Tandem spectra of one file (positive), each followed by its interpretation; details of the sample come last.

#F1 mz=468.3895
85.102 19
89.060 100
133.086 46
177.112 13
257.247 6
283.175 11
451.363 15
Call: Likely formula C24H50O7 ([M+NH4]+, ion C24H54NO7+). Likely class: Organooxygen compounds. (p = 0.81). RT 652 s.
Chance of each structure for C24H50O7 [M+NH4]+: Hexaethylene glycol monododecyl ether, CCCCCCCCCCCCOCCOCCOCCOCCOCCOCCO, p=38% | CCCCCCCCCCC(C)OCCOCCOCCOCCOCCOCCO (in silico), p=5% | not listed, p=57%
Peak assignments: m/z 451.363 C24H51O7+ (NH3 lost) | m/z 283.175 C12H27O7+ | m/z 257.247 C16H33O2+ | m/z 85.102 C6H13+

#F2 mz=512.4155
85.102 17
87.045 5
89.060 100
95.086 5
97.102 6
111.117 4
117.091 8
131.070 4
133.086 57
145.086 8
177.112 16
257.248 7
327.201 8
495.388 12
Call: Tentatively Dodecylheptaglycol, CCCCCCCCCCCCOCCOCCOCCOCCOCCOCCOCCO or a related isomer (C26H54O8, [M+NH4]+). Likely class: Organooxygen compounds. (p = 0.69). RT 653 s.
Chance of each structure for C26H54O8 [M+NH4]+: Dodecylheptaglycol, CCCCCCCCCCCCOCCOCCOCCOCCOCCOCCOCCO, p=69% | not listed, p=31%
Peak assignments: m/z 257.248 C16H33O2+ | m/z 177.112 C8H17O4+ | m/z 145.086 C7H13O3+ | m/z 133.086 C6H13O3+ | m/z 131.070 C6H11O3+ | m/z 117.091 C6H13O2+ | m/z 111.117 C8H15+ | m/z 97.102 C7H13+ | m/z 95.086 C7H11+ | m/z 89.060 C4H9O2+ | m/z 87.045 C4H7O2+ | m/z 85.102 C6H13+

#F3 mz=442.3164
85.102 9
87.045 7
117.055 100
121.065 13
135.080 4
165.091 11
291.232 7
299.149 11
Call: Tentatively CCCCCCCCCc1ccc(OCCOCCOCCOCC(=O)OC)cc1 or a related isomer (C24H40O6, [M+NH4]+). (p = 0.51). RT 653 s.
Chance of each structure for C24H40O6 [M+NH4]+: CCCCCCCCCc1ccc(OCCOCCOCCOCC(=O)OC)cc1, p=17% | not listed, p=83%
Peak assignments: m/z 291.232 C19H31O2+ | m/z 165.091 C10H13O2+ | m/z 135.080 C9H11O+ | m/z 121.065 C8H9O+ | m/z 117.055 C5H9O3+ | m/z 87.045 C4H7O2+ | m/z 85.102 C6H13+

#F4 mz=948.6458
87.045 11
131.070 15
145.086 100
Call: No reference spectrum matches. No confident formula. Low-mass fragments fit 145.086 C7H13O3+, 131.070 C6H11O3+, 87.045 C4H7O2+. RT 655 s.

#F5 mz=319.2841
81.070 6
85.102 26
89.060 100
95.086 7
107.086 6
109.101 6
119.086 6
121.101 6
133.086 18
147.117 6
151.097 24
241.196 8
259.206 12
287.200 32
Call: [M+H]+ of C18H38O4; probably Triethylene Glycol Monododecyl Ether, CCCCCCCCCCCCOCCOCCOCCO or a near isomer. Likely class: Organooxygen compounds. (p = 0.73). RT 656 s.
Chance of each structure for C18H38O4 [M+H]+: Triethylene Glycol Monododecyl Ether, CCCCCCCCCCCCOCCOCCOCCO, p=73% | not listed, p=27%
Peak assignments: m/z 151.097 C6H15O4+ | m/z 147.117 C11H15+ | m/z 121.101 C9H13+ | m/z 119.086 C9H11+ | m/z 109.101 C8H13+ | m/z 107.086 C8H11+ | m/z 95.086 C7H11+ | m/z 85.102 C6H13+ | m/z 81.070 C6H9+

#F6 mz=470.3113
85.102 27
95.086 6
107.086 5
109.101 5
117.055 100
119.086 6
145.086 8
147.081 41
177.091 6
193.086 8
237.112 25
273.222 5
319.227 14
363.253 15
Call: Likely formula C25H40O7 ([M+NH4]+, ion C25H44NO7+). (p = 0.90). RT 657 s.
Peak assignments: m/z 319.227 C20H31O3+ | m/z 273.222 C19H29O+ | m/z 237.112 C13H17O4+ | m/z 193.086 C11H13O3+ | m/z 147.081 C10H11O+ | m/z 145.086 C7H13O3+ | m/z 119.086 C9H11+ | m/z 117.055 C5H9O3+ | m/z 109.101 C8H13+ | m/z 107.086 C8H11+ | m/z 95.086 C7H11+ | m/z 85.102 C6H13+

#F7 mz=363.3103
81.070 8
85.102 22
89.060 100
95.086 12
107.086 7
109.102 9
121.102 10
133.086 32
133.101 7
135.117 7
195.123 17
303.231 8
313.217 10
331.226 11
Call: Tentatively 3,6,9,12-Tetraoxatetracosan-1-ol, CCCCCCCCCCCCOCCOCCOCCOCCO or a related isomer (C20H42O5, [M+H]+). Likely class: Organooxygen compounds. (p = 0.56). RT 657 s.
Chance of each structure for C20H42O5 [M+H]+: 3,6,9,12-Tetraoxatetracosan-1-ol, CCCCCCCCCCCCOCCOCCOCCOCCO, p=29% | 2-[2-[2-[2-(3-methylundecoxy)ethoxy]ethoxy]ethoxy]ethanol, CCCCCCCCC(C)CCOCCOCCOCCOCCO, p=3% | not listed, p=68%
Peak assignments: m/z 195.123 C8H19O5+ | m/z 135.117 C10H15+ | m/z 133.101 C10H13+ | m/z 121.102 C9H13+ | m/z 109.102 C8H13+ | m/z 107.086 C8H11+ | m/z 95.086 C7H11+ | m/z 85.102 C6H13+ | m/z 81.070 C6H9+

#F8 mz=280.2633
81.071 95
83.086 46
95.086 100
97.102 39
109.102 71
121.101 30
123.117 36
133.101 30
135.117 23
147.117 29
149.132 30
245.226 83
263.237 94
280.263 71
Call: Probably FA 18:2 amide, C18H33NO, as [M+H]+. (p = 0.79). RT 658 s.
Peak assignments: m/z 280.263 C18H34NO+ precursor | m/z 263.237 C18H31O+ (NH3 lost) | m/z 245.226 C18H29+ (H2O + NH3 lost) | m/z 149.132 C11H17+ | m/z 147.117 C11H15+ | m/z 135.117 C10H15+ | m/z 133.101 C10H13+ | m/z 123.117 C9H15+ | m/z 121.101 C9H13+ | m/z 109.102 C8H13+ | m/z 97.102 C7H13+ | m/z 95.086 C7H11+ | m/z 83.086 C6H11+ | m/z 81.071 C6H9+

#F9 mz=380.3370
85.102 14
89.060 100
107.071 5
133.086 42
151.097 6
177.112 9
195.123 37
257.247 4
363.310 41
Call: [M+NH4]+ of C20H42O5; probably 3,6,9,12-Tetraoxatetracosan-1-ol, CCCCCCCCCCCCOCCOCCOCCOCCO or a near isomer. Likely class: Organooxygen compounds. (p = 0.83). RT 661 s.
Chance of each structure for C20H42O5 [M+NH4]+: 3,6,9,12-Tetraoxatetracosan-1-ol, CCCCCCCCCCCCOCCOCCOCCOCCO, p=83% | 2-[2-[2-[2-(3-methylundecoxy)ethoxy]ethoxy]ethoxy]ethanol, CCCCCCCCC(C)CCOCCOCCOCCOCCO, p=6% | not listed, p=11%
Peak assignments: m/z 195.123 C8H19O5+ | m/z 151.097 C6H15O4+ | m/z 107.071 C4H11O3+ | m/z 85.102 C6H13+

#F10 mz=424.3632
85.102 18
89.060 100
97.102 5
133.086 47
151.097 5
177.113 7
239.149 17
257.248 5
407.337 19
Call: [M+NH4]+ of C22H46O6; probably Laureth-5, CCCCCCCCCCCCOCCOCCOCCOCCOCCO or a near isomer. Likely class: Organooxygen compounds. (p = 0.80). RT 662 s.
Chance of each structure for C22H46O6 [M+NH4]+: Laureth-5, CCCCCCCCCCCCOCCOCCOCCOCCOCCO, p=80% | not listed, p=20%
Peak assignments: m/z 239.149 C10H23O6+ | m/z 151.097 C6H15O4+ | m/z 97.102 C7H13+ | m/z 85.102 C6H13+

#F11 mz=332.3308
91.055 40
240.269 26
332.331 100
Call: Tentatively Benzyl-dimethyl-tetradecylammonium, CCCCCCCCCCCCCC[N+](C)(C)Cc1ccccc1 or a related isomer (C23H42N, [M]+). Likely class: Benzene and substituted derivatives. (p = 0.64). RT 664 s.
Chance of each structure for C23H42N [M]+: Benzyl-dimethyl-tetradecylammonium, CCCCCCCCCCCCCC[N+](C)(C)Cc1ccccc1, p=32% | not listed, p=68%
Peak assignments: m/z 332.331 C23H42N+ precursor | m/z 240.269 C16H34N+ (C7H8 lost) | m/z 91.055 C7H7+

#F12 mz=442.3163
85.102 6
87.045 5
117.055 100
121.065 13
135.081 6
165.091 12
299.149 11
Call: Tentatively CCCCCCCCCc1ccc(OCCOCCOCCOCC(=O)OC)cc1 or a related isomer (C24H40O6, [M+NH4]+). Likely class: Phenol ethers. (p = 0.52). RT 665 s.
Chance of each structure for C24H40O6 [M+NH4]+: CCCCCCCCCc1ccc(OCCOCCOCCOCC(=O)OC)cc1, p=43% | CCCCCCC(C)(C)c1ccc(OCCOCCOCCOCC(=O)OC)cc1 (in silico), p=4% | not listed, p=53%
Peak assignments: m/z 299.149 C15H23O6+ | m/z 165.091 C10H13O2+ | m/z 135.081 C9H11O+ | m/z 121.065 C8H9O+ | m/z 117.055 C5H9O3+ | m/z 87.045 C4H7O2+ | m/z 85.102 C6H13+

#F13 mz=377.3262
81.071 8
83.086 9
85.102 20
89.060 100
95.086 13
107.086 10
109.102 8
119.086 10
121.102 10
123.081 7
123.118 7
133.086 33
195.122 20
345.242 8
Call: Tentatively 2-[2-[2-(2-tridecoxyethoxy)ethoxy]ethoxy]ethanol, CCCCCCCCCCCCCOCCOCCOCCOCCO or a related isomer (C21H44O5, [M+H]+). Likely class: Organooxygen compounds. (p = 0.57). RT 665 s.
Chance of each structure for C21H44O5 [M+H]+: 2-[2-[2-(2-tridecoxyethoxy)ethoxy]ethoxy]ethanol, CCCCCCCCCCCCCOCCOCCOCCOCCO, p=57% | not listed, p=43%
Peak assignments: m/z 195.122 C8H19O5+ | m/z 123.118 C9H15+ | m/z 123.081 C8H11O+ | m/z 121.102 C9H13+ | m/z 119.086 C9H11+ | m/z 109.102 C8H13+ | m/z 107.086 C8H11+ | m/z 95.086 C7H11+ | m/z 85.102 C6H13+ | m/z 83.086 C6H11+ | m/z 81.071 C6H9+

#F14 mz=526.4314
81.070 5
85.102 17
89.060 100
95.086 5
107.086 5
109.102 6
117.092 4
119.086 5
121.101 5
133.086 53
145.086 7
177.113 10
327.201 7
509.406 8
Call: Likely formula C27H56O8 ([M+NH4]+, ion C27H60NO8+). Likely class: Organooxygen compounds. (p = 0.90). RT 666 s.
Chance of each structure for C27H56O8 [M+NH4]+: CCCCCCCCCCCCCOCCOCCOCCOCCOCCOCCOCCO, p=19% | CCCCCCCCCCCC(C)OCCOCCOCCOCCOCCOCCOCCO (in silico), p=10% | not listed, p=71%
Peak assignments: m/z 509.406 C27H57O8+ (NH3 lost) | m/z 145.086 C7H13O3+ | m/z 121.101 C9H13+ | m/z 119.086 C9H11+ | m/z 117.092 C6H13O2+ | m/z 109.102 C8H13+ | m/z 107.086 C8H11+ | m/z 95.086 C7H11+ | m/z 85.102 C6H13+ | m/z 81.070 C6H9+

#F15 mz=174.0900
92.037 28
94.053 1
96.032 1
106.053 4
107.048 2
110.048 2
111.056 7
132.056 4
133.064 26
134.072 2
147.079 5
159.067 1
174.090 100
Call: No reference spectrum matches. No confident formula. Losses from the precursor: HCN to 147.079. Low-mass fragments fit 134.072 C7H8N3+, 132.056 C7H6N3+. RT 668 s.

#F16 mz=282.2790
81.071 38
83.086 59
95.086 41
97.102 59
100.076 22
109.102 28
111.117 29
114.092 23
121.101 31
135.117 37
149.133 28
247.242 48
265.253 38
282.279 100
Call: A weak lead: FA 18:1 amide, C18H35NO, [M+H]+. (p = 0.52). RT 668 s.
Peak assignments: m/z 282.279 C18H36NO+ precursor | m/z 265.253 C18H33O+ (NH3 lost) | m/z 247.242 C18H31+ (H2O + NH3 lost) | m/z 149.133 C11H17+ | m/z 135.117 C10H15+ | m/z 121.101 C9H13+ | m/z 114.092 C6H12NO+ | m/z 111.117 C8H15+ | m/z 109.102 C8H13+ | m/z 100.076 C5H10NO+ | m/z 97.102 C7H13+ | m/z 95.086 C7H11+ | m/z 83.086 C6H11+ | m/z 81.071 C6H9+

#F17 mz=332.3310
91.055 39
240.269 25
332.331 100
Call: Tentatively Benzyl-dimethyl-tetradecylammonium, CCCCCCCCCCCCCC[N+](C)(C)Cc1ccccc1 or a related isomer (C23H42N, [M]+). Likely class: Benzene and substituted derivatives. (p = 0.64). RT 670 s.
Chance of each structure for C23H42N [M]+: Benzyl-dimethyl-tetradecylammonium, CCCCCCCCCCCCCC[N+](C)(C)Cc1ccccc1, p=38% | not listed, p=62%
Peak assignments: m/z 332.331 C23H42N+ precursor | m/z 240.269 C16H34N+ (C7H8 lost) | m/z 91.055 C7H7+

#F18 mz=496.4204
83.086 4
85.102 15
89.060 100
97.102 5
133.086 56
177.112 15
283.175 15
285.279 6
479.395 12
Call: Tentatively 3,6,9,12,15,18-Hexaoxadotriacontan-1-ol, CCCCCCCCCCCCCCOCCOCCOCCOCCOCCOCCO or a related isomer (C26H54O7, [M+NH4]+). Likely class: Organooxygen compounds. (p = 0.59). RT 672 s.
Chance of each structure for C26H54O7 [M+NH4]+: 3,6,9,12,15,18-Hexaoxadotriacontan-1-ol, CCCCCCCCCCCCCCOCCOCCOCCOCCOCCOCCO, p=59% | not listed, p=41%
Peak assignments: m/z 479.395 C26H55O7+ (NH3 lost) | m/z 283.175 C12H27O7+ | m/z 97.102 C7H13+ | m/z 85.102 C6H13+ | m/z 83.086 C6H11+

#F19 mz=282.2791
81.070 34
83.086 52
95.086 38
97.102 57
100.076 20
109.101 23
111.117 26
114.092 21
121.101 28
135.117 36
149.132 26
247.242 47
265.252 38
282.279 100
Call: A weak lead: FA 18:1 amide, C18H35NO, [M+H]+. (p = 0.52). RT 674 s.
Peak assignments: m/z 282.279 C18H36NO+ precursor | m/z 265.252 C18H33O+ (NH3 lost) | m/z 247.242 C18H31+ (H2O + NH3 lost) | m/z 149.132 C11H17+ | m/z 135.117 C10H15+ | m/z 121.101 C9H13+ | m/z 114.092 C6H12NO+ | m/z 111.117 C8H15+ | m/z 109.101 C8H13+ | m/z 100.076 C5H10NO+ | m/z 97.102 C7H13+ | m/z 95.086 C7H11+ | m/z 83.086 C6H11+ | m/z 81.070 C6H9+

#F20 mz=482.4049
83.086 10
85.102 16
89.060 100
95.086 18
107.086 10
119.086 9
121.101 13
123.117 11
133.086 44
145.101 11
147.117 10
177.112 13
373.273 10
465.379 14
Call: Likely formula C25H52O7 ([M+NH4]+, ion C25H56NO7+). Likely class: Organooxygen compounds. A better scan would help confirm this. (p = 0.91). RT 675 s.
Chance of each structure for C25H52O7 [M+NH4]+: CCCCCCCCCCCCCOCCOCCOCCOCCOCCOCCO, p=30% | CC(C)CCCCCCCCCCOCCOCCOCCOCCOCCOCCO, p=8% | not listed, p=62%
Peak assignments: m/z 465.379 C25H53O7+ (NH3 lost) | m/z 147.117 C11H15+ | m/z 145.101 C11H13+ | m/z 123.117 C9H15+ | m/z 121.101 C9H13+ | m/z 119.086 C9H11+ | m/z 107.086 C8H11+ | m/z 95.086 C7H11+ | m/z 85.102 C6H13+ | m/z 83.086 C6H11+

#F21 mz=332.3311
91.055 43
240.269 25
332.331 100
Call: Tentatively Benzyl-dimethyl-tetradecylammonium, CCCCCCCCCCCCCC[N+](C)(C)Cc1ccccc1 or a related isomer (C23H42N, [M]+). Likely class: Benzene and substituted derivatives. (p = 0.64). RT 676 s.
Chance of each structure for C23H42N [M]+: Benzyl-dimethyl-tetradecylammonium, CCCCCCCCCCCCCC[N+](C)(C)Cc1ccccc1, p=32% | not listed, p=68%
Peak assignments: m/z 332.331 C23H42N+ precursor | m/z 240.269 C16H34N+ (C7H8 lost) | m/z 91.055 C7H7+

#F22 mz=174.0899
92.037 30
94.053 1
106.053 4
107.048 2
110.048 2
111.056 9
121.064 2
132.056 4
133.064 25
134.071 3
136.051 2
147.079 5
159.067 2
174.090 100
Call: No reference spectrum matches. No confident formula. Losses from the precursor: HCN to 147.079. Low-mass fragments fit 159.067 C8H7N4+, 134.071 C7H8N3+, 132.056 C7H6N3+. RT 677 s.

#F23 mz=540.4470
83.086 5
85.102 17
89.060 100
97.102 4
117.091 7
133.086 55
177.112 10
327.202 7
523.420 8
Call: Tentatively CCCCCCCCCCCCCCOCCOCCOCCOCCOCCOCCOCCO or a related isomer (C28H58O8, [M+NH4]+). Likely class: Organooxygen compounds. (p = 0.51). RT 678 s.
Chance of each structure for C28H58O8 [M+NH4]+: CCCCCCCCCCCCCCOCCOCCOCCOCCOCCOCCOCCO, p=51% | not listed, p=49%
Peak assignments: m/z 327.202 C14H31O8+ | m/z 117.091 C6H13O2+ | m/z 97.102 C7H13+ | m/z 85.102 C6H13+ | m/z 83.086 C6H11+

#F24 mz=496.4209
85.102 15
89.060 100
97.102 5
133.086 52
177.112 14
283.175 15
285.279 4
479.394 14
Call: Tentatively 3,6,9,12,15,18-Hexaoxadotriacontan-1-ol, CCCCCCCCCCCCCCOCCOCCOCCOCCOCCOCCO or a related isomer (C26H54O7, [M+NH4]+). Likely class: Organooxygen compounds. (p = 0.59). RT 678 s.
Chance of each structure for C26H54O7 [M+NH4]+: 3,6,9,12,15,18-Hexaoxadotriacontan-1-ol, CCCCCCCCCCCCCCOCCOCCOCCOCCOCCOCCO, p=59% | not listed, p=41%
Peak assignments: m/z 97.102 C7H13+ | m/z 85.102 C6H13+

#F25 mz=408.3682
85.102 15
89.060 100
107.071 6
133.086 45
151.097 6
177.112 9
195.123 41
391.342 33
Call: Tentatively 2-[2-[2-(2-tetradecoxyethoxy)ethoxy]ethoxy]ethanol, CCCCCCCCCCCCCCOCCOCCOCCOCCO or a related isomer (C22H46O5, [M+NH4]+). Likely class: Organooxygen compounds. (p = 0.69). RT 679 s.
Chance of each structure for C22H46O5 [M+NH4]+: 2-[2-[2-(2-tetradecoxyethoxy)ethoxy]ethoxy]ethanol, CCCCCCCCCCCCCCOCCOCCOCCOCCO, p=69% | not listed, p=31%
Peak assignments: m/z 195.123 C8H19O5+ | m/z 151.097 C6H15O4+ | m/z 107.071 C4H11O3+ | m/z 85.102 C6H13+

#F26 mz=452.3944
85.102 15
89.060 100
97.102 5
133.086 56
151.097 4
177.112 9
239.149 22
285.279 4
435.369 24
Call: [M+NH4]+ of C24H50O6; probably CCCCCCCCCCCCCCOCCOCCOCCOCCOCCO or a near isomer. Likely class: Organooxygen compounds. (p = 0.73). RT 679 s.
Chance of each structure for C24H50O6 [M+NH4]+: CCCCCCCCCCCCCCOCCOCCOCCOCCOCCO, p=73% | not listed, p=27%
Peak assignments: m/z 435.369 C24H51O6+ (NH3 lost) | m/z 239.149 C10H23O6+ | m/z 151.097 C6H15O4+ | m/z 97.102 C7H13+ | m/z 85.102 C6H13+

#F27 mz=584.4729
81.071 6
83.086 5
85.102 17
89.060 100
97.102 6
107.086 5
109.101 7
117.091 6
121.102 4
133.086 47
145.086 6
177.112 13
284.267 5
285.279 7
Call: Tentatively CCCCCCCCCCCCCCOCCOCCOCCOCCOCCOCCOCCOCCO or a related isomer (C30H62O9, [M+NH4]+). Likely class: Organooxygen compounds. (p = 0.62). RT 679 s.
Chance of each structure for C30H62O9 [M+NH4]+: CCCCCCCCCCCCCCOCCOCCOCCOCCOCCOCCOCCOCCO, p=62% | not listed, p=38%
Peak assignments: m/z 177.112 C8H17O4+ | m/z 145.086 C7H13O3+ | m/z 133.086 C6H13O3+ | m/z 121.102 C9H13+ | m/z 117.091 C6H13O2+ | m/z 109.101 C8H13+ | m/z 107.086 C8H11+ | m/z 97.102 C7H13+ | m/z 89.060 C4H9O2+ | m/z 85.102 C6H13+ | m/z 83.086 C6H11+ | m/z 81.071 C6H9+

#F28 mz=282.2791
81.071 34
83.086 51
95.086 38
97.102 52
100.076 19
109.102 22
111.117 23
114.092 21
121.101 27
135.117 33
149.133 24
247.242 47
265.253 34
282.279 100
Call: A weak lead: FA 18:1 amide, C18H35NO, [M+H]+. (p = 0.52). RT 680 s.
Peak assignments: m/z 282.279 C18H36NO+ precursor | m/z 265.253 C18H33O+ (NH3 lost) | m/z 247.242 C18H31+ (H2O + NH3 lost) | m/z 149.133 C11H17+ | m/z 135.117 C10H15+ | m/z 121.101 C9H13+ | m/z 114.092 C6H12NO+ | m/z 111.117 C8H15+ | m/z 109.102 C8H13+ | m/z 100.076 C5H10NO+ | m/z 97.102 C7H13+ | m/z 95.086 C7H11+ | m/z 83.086 C6H11+ | m/z 81.071 C6H9+

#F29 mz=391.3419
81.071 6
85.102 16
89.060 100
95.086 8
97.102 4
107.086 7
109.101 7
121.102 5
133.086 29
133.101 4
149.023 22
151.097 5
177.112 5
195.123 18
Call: Tentatively 2-[2-[2-(2-tetradecoxyethoxy)ethoxy]ethoxy]ethanol, CCCCCCCCCCCCCCOCCOCCOCCOCCO or a related isomer (C22H46O5, [M+H]+). Likely class: Organooxygen compounds. (p = 0.66). RT 680 s.
Chance of each structure for C22H46O5 [M+H]+: 2-[2-[2-(2-tetradecoxyethoxy)ethoxy]ethoxy]ethanol, CCCCCCCCCCCCCCOCCOCCOCCOCCO, p=66% | not listed, p=34%
Peak assignments: m/z 195.123 C8H19O5+ | m/z 151.097 C6H15O4+ | m/z 133.101 C10H13+ | m/z 121.102 C9H13+ | m/z 109.101 C8H13+ | m/z 107.086 C8H11+ | m/z 97.102 C7H13+ | m/z 95.086 C7H11+ | m/z 85.102 C6H13+ | m/z 81.071 C6H9+

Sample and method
Source given for the study: environmental samples
Acquired on: Q Exactive
Preparation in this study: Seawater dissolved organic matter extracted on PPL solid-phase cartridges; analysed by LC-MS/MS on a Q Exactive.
Study design: Coastal seawater dissolved organic matter extracted by solid phase (PPL) from Hawaii sites was profiled by non-targeted LC-MS/MS. Samples come from two surveys (SMART and MBHUI) with blanks and QC runs.
Material: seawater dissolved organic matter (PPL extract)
Extract: PPL solid phase extraction
Setting: coastal survey (MBHUI)
Dataset: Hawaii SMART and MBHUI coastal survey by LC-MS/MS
Tags: DOM, Hawaii, Non-targeted LC-MS/MS
MassIVE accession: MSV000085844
